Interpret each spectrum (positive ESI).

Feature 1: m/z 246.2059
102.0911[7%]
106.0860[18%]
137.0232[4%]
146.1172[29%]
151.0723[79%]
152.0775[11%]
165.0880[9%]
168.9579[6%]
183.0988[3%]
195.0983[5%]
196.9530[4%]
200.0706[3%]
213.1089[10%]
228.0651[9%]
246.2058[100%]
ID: Composition C13H28NO3+; not identified further. A better scan would help confirm this. Elutes at 0.5 min.

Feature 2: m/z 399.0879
109.0283[2%] (C6H5O2+)
198.9971[5%]
215.0125[3%]
241.1042[3%]
290.0436[2%]
367.0623[25%] (C14H16NaO10+ loss of CH4O)
368.0654[3%]
379.0958[10%]
381.0777[47%] (C15H18NaO10+ loss of H2O)
382.0807[5%]
399.0883[100%] (precursor)
ID: Ion C15H20NaO11+, likely [M+Na]+ of C15H20O11; structure open. Another ion of the same compound would help confirm this. Elutes at 0.5 min.

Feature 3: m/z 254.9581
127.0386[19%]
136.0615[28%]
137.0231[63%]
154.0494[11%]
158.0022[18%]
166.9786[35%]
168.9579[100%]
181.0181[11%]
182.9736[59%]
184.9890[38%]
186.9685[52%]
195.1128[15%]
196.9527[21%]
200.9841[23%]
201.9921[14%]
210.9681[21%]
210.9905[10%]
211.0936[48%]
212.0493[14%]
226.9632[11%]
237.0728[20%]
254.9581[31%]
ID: Likely iron adduct ion: FeC8H7O6+. Elutes at 0.4 min.

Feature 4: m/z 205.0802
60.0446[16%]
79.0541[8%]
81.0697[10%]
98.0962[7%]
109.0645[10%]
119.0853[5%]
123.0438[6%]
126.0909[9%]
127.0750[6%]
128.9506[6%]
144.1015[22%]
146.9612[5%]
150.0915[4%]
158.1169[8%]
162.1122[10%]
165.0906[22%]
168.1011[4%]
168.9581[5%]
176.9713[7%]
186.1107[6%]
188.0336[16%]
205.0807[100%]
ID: Fragments with one fitting formula: 127.0750 C7H11O2+, 126.0909 C7H12NO+, 119.0853 C9H11+, 79.0541 C6H7+, 60.0446 C2H6NO+. No formula scored well. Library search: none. Elutes at 0.6 min.

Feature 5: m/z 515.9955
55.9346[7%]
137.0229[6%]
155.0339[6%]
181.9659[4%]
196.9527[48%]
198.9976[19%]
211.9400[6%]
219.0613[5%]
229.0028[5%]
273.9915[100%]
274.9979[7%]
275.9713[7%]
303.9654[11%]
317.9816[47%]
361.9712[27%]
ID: Likely inorganic or metal-containing ion. Elutes at 0.5 min.

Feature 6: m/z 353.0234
137.0230[10%] (C7H5O3+)
167.0011[9%]
185.0117[24%]
198.9973[100%] (C4H9KNaO5+ loss of C7H6O4)
200.0007[4%]
203.0223[4%]
210.9909[34%]
229.0013[31%]
279.0536[5%]
333.0173[9%]
335.0430[6%]
ID: Best ion formula, uncertain: C11H15KNaO9+. Another ion of the same compound would help confirm this. Elutes at 0.4 min.

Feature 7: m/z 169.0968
53.0388[7%] (C4H5+ loss of C4H8N2O2)
70.0650[28%] (C4H8N+ loss of C4H5NO2)
81.0333[31%] (C5H5O+ loss of C3H8N2O)
81.0697[12%] (C6H9+ loss of C2H4N2O2)
95.0489[10%] (C6H7O+ loss of C2H6N2O)
95.0853[9%] (C7H11+ loss of CH2N2O2)
98.0598[7%] (C5H8NO+ loss of C3H5NO)
109.0282[60%] (C6H5O2+ loss of C2H8N2)
109.0646[11%] (C7H9O+ loss of CH4N2O)
123.0801[12%]
127.0386[7%]
128.9504[13%]
133.0755[9%] (C8H9N2+ loss of 2 H2O)
137.0232[12%]
139.0724[19%]
141.0544[10%]
146.9610[18%]
150.0909[7%]
151.0392[7%]
151.0728[49%]
151.0862[80%] (C8H11N2O+ loss of H2O)
169.0969[100%] (precursor)
ID: Best ion formula, uncertain: C8H13N2O2+. Elutes at 0.5 min.

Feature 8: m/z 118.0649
53.0388[11%] (C4H5+ loss of C4H3N)
55.0544[5%]
57.0336[8%]
57.0700[10%]
58.0653[8%]
59.0732[6%]
60.0445[33%]
72.0806[16%]
91.0540[100%] (C7H7+ loss of HCN)
95.0489[25%]
100.0756[7%]
105.0445[4%]
118.0648[80%] (precursor)
ID: Composition C8H8N+; not identified further. A better scan would help confirm this. Elutes at 0.5 min.

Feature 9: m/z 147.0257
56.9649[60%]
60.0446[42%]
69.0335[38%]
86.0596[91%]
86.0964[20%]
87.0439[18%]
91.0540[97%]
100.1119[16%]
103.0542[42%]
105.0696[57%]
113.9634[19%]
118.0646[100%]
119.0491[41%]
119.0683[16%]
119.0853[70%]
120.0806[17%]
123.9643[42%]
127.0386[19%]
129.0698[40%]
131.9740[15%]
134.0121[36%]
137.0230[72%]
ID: No formula scored well. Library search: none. Elutes at 0.4 min.

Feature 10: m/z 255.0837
55.0544[5%] (C4H7+)
57.0701[5%] (C4H9+ loss of C6H7NaO6)
69.0697[7%] (C5H9+ loss of C5H7NaO6)
81.0697[8%] (C6H9+ loss of C4H7NaO6)
95.0855[6%] (C7H11+ loss of C3H5NaO6)
101.0595[6%] (C5H9O2+ loss of C5H7NaO4)
109.0282[8%] (C6H5O2+ loss of C4H11NaO4)
137.0230[14%] (C7H5O3+ loss of C3H11NaO3)
157.0493[8%] (C7H9O4+ loss of C3H7NaO2)
166.9787[9%]
168.9579[22%]
182.9734[15%]
184.9893[9%]
186.9685[13%]
200.9842[7%]
208.0960[8%]
211.0936[100%] (C9H16NaO4+ loss of CO2)
212.0493[9%]
212.0972[6%]
236.0906[16%]
237.0727[32%] (C10H14NaO5+ loss of H2O)
255.0825[34%] (precursor)
ID: Best ion formula, uncertain: C10H16NaO6+. Elutes at 0.5 min.

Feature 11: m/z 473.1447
241.1040[19%]
255.0304[11%]
255.0821[13%]
263.0865[7%]
271.0261[7%]
272.0338[6%]
273.0413[48%]
289.0344[9%]
290.0448[8%]
349.0721[6%]
367.0812[13%] (C21H11N4O3+ loss of C4H10O3)
393.0990[7%]
411.1090[21%]
419.1145[8%]
435.1086[15%]
436.1140[8%]
437.1235[73%] (C25H17N4O4+ loss of 2 H2O)
438.1287[9%]
453.1187[17%]
454.1269[54%] (C25H18N4O5+•)
455.1344[100%] (C25H19N4O5+ loss of H2O)
456.1372[10%]
ID: Best ion formula, uncertain: C25H21N4O6+. Elutes at 0.6 min.
Candidates for C25H20N4O6 [M+H]+, with the chance of each: CC1=NN(c2ccc(C(=O)O)cc2)C(=O)C1=CC=Cc1c(C)[nH]n(-c2ccc(C(=O)O)cc2)c1=O 15%; not listed 85%

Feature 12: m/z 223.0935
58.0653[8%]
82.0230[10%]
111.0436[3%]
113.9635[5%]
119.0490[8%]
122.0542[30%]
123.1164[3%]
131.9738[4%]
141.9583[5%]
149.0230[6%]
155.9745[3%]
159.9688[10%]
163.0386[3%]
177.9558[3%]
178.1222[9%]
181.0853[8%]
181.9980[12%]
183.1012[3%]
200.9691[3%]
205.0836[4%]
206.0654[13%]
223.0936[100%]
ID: Best ion formula, uncertain: C10H16NaO4+. Elutes at 0.5 min.

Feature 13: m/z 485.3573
84.0806[7%] (C5H10N+)
102.0912[17%] (C5H12NO+)
184.1692[100%] (C11H22NO+)
185.1728[6%]
205.0804[6%]
385.2689[7%] (C20H37N2O5+ loss of C6H12O)
485.3573[68%] (precursor)
ID: Best ion formula, uncertain: C26H49N2O6+. Elutes at 0.6 min.
Candidates for C26H48N2O6 [M+H]+, with the chance of each: CC1(C)CC(O)CC(C)(C)N1CCOC(=O)CCC(=O)OCCN1C(C)(C)CC(O)CC1(C)C (in silico) 16%; not listed 84%

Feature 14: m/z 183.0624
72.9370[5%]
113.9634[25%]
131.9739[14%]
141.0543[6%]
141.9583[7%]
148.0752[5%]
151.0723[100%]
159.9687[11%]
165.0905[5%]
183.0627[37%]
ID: Ion C7H12NaO4+, likely [M+Na]+ of C7H12O4; structure open. Elutes at 0.4 min.

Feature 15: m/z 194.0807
81.0697[39%] (C6H9+ loss of C4H3NO3)
105.0697[15%] (C8H9+ loss of C2H3NO3)
107.0490[15%] (C7H7O+ loss of C3H5NO2)
109.0646[40%] (C7H9O+ loss of C3H3NO2)
112.0755[16%] (C6H10NO+ loss of C4H2O2)
113.9633[25%]
123.0436[15%] (C7H7O2+ loss of C3H5NO)
131.9739[22%]
133.0646[22%] (C9H9O+ loss of CH3NO2)
135.0438[45%] (C8H7O2+ loss of C2H5NO)
136.0390[14%] (C7H6NO2+ loss of C3H6O)
137.0231[24%] (C7H5O3+ loss of C3H7N)
137.0594[98%] (C8H9O2+ loss of C2H3NO)
140.0339[18%] (C6H6NO3+ loss of C4H6)
144.9972[14%]
150.0909[31%] (C9H12NO+ loss of CO2)
151.0751[33%] (C9H11O2+ loss of HNCO)
153.0907[23%]
155.0335[21%]
172.9915[36%]
178.0858[100%]
179.0698[44%]
ID: Composition C10H12NO3+; not identified further. A better scan would help confirm this. Elutes at 0.4 min.

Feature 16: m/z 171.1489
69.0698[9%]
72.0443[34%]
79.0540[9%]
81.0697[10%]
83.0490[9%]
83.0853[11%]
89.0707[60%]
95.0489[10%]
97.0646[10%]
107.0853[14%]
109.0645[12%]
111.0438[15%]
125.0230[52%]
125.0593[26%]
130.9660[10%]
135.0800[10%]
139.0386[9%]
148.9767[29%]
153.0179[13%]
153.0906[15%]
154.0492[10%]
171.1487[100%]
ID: Best ion formula, uncertain: C9H19N2O+. Elutes at 0.4 min.

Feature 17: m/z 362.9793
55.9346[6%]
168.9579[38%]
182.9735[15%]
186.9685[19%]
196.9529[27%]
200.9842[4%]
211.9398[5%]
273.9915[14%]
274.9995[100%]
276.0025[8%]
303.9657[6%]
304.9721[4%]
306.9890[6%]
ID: Likely inorganic or metal-containing ion. Elutes at 0.4 min.

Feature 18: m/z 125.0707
55.0181[4%] (C3H3O+ loss of C3H6N2)
67.0542[2%] (C5H7+ loss of CH2N2O)
69.0334[2%] (C4H5O+ loss of C2H4N2)
69.0698[2%] (C5H9+ loss of CN2O)
71.0127[1%]
79.0541[9%]
80.0494[1%] (C5H6N+ loss of CH3NO)
81.0697[2%]
82.0524[5%]
83.0126[5%]
83.0490[3%] (C5H7O+ loss of CH2N2)
84.9595[3%]
95.0601[2%] (C5H7N2+ loss of CH2O)
96.0680[5%]
97.0283[2%]
97.0646[8%]
97.0751[1%] (C5H9N2+ loss of CO)
107.0490[2%]
107.0601[3%] (C6H7N2+ loss of H2O)
108.0680[4%] (C6H8N2+•)
123.0551[1%]
125.0706[100%] (precursor)
ID: Ion C6H9N2O+, likely [M+H]+ of C6H8N2O; structure open. Elutes at 0.5 min.

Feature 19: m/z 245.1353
144.1017[6%]
151.0723[100%]
165.0880[10%] (C6H9N6+ loss of C2H8O3)
183.0985[4%] (C6H11N6O+ loss of C2H6O2)
195.0986[8%] (C7H11N6O+ loss of CH6O2)
213.1090[14%] (C7H13N6O2+ loss of CH4O)
ID: Best ion formula, uncertain: C8H17N6O3+. A better scan would help confirm this. Elutes at 0.5 min.
Candidates for C8H16N6O3 [M+H]+, with the chance of each: COCNc1nc(NCO)nc(NCOC)n1 25%; COCN(COC)c1nc(N)nc(NCO)n1 11%; not listed 64%

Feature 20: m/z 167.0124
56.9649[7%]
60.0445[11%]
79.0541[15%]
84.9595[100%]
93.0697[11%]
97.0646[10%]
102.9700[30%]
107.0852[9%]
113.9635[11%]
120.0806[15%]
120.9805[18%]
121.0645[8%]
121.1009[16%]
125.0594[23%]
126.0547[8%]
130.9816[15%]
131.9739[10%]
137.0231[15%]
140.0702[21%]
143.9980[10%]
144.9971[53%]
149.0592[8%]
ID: Likely inorganic or metal-containing ion. A better scan would help confirm this. Elutes at 0.4 min.

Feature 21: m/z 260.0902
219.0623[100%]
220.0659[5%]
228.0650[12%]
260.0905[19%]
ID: Best ion formula, uncertain: C14H14NO4+. A better scan would help confirm this. Much of the strong signal is not assigned to this ion. Elutes at 0.5 min.

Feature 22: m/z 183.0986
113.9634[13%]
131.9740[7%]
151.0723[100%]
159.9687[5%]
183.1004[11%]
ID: Best ion formula, uncertain: C6H11N6O+. May be an in-source fragment. Elutes at 0.5 min.

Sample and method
Study organism: Alternaria
Mass spectrometer: Q Exactive
Preparation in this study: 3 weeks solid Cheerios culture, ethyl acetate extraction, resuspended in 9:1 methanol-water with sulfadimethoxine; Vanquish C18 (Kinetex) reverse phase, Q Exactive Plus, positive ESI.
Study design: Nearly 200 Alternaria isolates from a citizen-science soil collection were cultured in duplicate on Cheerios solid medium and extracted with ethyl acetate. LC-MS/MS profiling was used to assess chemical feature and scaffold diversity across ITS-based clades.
Run details: method: C18 reverse phase, positive ESI, Q Exactive; extract: ethyl acetate
Data set: Chemical and Genetic Fungal Diversity
MassIVE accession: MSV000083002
